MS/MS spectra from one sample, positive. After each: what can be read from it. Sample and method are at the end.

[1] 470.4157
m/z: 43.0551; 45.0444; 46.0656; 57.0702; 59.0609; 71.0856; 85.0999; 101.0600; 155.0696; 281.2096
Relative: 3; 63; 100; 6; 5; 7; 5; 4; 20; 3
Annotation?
Small ions: 71.0856 C5H11+, 57.0702 C4H9+, 46.0656 C2H8N+. Observed at 28.1 min.

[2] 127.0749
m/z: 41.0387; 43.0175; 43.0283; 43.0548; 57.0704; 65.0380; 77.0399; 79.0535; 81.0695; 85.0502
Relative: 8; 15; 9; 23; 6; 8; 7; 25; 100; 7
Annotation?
Likely formula C7H10O2 ([M+H]+, ion C7H11O2+). Confidence 0.89. Observed at 29.6 min.
Peak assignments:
  41.0387 = C3H5+ (C4H6O2 lost)
  43.0175 = C2H3O+ (C5H8O lost)
  43.0548 = C3H7+ (C4H4O2 lost)
  57.0704 = C4H9+ (C3H2O2 lost)
  65.0380 = C5H5+ (C2H6O2 lost)
  79.0535 = C6H7+ (CH4O2 lost)
  81.0695 = C6H9+ (CH2O2 lost)

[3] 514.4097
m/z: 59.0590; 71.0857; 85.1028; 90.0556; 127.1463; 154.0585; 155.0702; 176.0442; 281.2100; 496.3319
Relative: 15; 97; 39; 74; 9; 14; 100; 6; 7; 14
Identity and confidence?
Small ions: 90.0556 C3H8NO2+, 71.0857 C5H11+. Observed at 29.3 min.

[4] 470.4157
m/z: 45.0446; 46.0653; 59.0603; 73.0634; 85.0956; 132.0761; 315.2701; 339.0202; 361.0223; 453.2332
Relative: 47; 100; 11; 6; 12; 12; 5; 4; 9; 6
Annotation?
Small ions: 59.0603 C2H7N2+, 46.0653 C2H8N+. Observed at 28.7 min.

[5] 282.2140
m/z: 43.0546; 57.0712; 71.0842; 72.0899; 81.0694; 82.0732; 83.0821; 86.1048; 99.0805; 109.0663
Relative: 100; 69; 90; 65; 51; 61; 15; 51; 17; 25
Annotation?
Small ions: 81.0694 C6H9+, 43.0546 C3H7+. Observed at 26.6 min.

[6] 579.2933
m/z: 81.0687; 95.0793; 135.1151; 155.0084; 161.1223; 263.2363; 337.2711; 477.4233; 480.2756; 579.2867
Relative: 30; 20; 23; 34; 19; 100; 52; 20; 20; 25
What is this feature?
Ion formula probably C27H48O11P+. A better scan would help confirm this. Observed at 26.3 min.

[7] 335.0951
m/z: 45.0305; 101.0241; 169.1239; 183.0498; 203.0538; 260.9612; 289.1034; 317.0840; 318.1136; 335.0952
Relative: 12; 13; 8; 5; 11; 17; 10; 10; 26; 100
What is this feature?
Precursor loses H2O to 317.0840, C5H8O4 to 203.0538. Small ions: 101.0241 C4H5O3+. Observed at 28.4 min.

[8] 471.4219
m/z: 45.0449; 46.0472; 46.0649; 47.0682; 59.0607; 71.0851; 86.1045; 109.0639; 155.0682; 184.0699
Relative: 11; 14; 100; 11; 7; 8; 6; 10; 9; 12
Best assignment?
Small ions: 71.0851 C5H11+, 59.0607 C2H7N2+, 46.0649 C2H8N+. Observed at 27.4 min.

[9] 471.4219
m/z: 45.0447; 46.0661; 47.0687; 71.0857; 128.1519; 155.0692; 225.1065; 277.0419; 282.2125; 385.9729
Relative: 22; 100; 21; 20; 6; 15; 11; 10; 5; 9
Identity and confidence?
Small ions: 71.0857 C5H11+, 46.0661 C2H8N+. Observed at 28.2 min.

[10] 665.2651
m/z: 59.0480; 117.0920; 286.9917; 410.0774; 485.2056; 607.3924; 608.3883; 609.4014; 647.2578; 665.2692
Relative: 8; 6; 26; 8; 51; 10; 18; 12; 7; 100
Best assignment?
Precursor loses H2O to 647.2578, C6H12O6 to 485.2056. Small ions: 117.0920 C6H13O2+. Observed at 26.4 min.

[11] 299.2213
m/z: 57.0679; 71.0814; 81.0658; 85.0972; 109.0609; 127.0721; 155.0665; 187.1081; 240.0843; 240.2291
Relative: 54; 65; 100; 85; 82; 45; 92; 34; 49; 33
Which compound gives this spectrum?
Composition C17H31O4+; not identified further. A better scan would help confirm this. Much of the strong signal is not assigned to this ion. Observed at 26.2 min.

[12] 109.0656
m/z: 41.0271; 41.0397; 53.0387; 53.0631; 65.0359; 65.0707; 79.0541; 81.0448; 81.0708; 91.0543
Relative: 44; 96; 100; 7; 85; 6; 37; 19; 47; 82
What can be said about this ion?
Precursor loses H2O to 91.0543, CO to 81.0708. Small ions: 91.0543 C7H7+, 81.0708 C6H9+, 79.0541 C6H7+, 53.0387 C4H5+. Possible markers: 91.0543 (benzyl or tropylium). Observed at 29.1 min.

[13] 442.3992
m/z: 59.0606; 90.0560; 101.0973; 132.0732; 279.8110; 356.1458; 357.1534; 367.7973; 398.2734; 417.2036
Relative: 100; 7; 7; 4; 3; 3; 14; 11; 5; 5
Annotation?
Small ions: 90.0560 C3H8NO2+, 59.0606 C2H7N2+. Candidate ion formulas, none certain: C25H52N3O3+ (score 0.22, explains 42%). Observed at 28.6 min.

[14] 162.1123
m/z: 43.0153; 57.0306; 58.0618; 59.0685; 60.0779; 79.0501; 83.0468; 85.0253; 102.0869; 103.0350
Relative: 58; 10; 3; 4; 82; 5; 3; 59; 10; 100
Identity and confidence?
Ion formula probably C7H16NO3+. The call may need more than this one scan. Much of the strong signal is not assigned to this ion. Observed at 26.2 min.

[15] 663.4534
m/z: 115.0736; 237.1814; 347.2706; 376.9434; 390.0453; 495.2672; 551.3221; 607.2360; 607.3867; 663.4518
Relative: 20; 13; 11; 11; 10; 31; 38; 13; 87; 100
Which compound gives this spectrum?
Likely formula C42H63O4P ([M+H]+, ion C42H64O4P+). Observed at 29.7 min.

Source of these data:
Species: Homo sapiens
MS platform: 6545 Q-TOF LC/MS
Gradient duration: 120 min
Dose: 10 uL injection
Data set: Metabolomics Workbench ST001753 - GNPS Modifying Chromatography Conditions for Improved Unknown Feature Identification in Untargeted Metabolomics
Keywords: GNPS
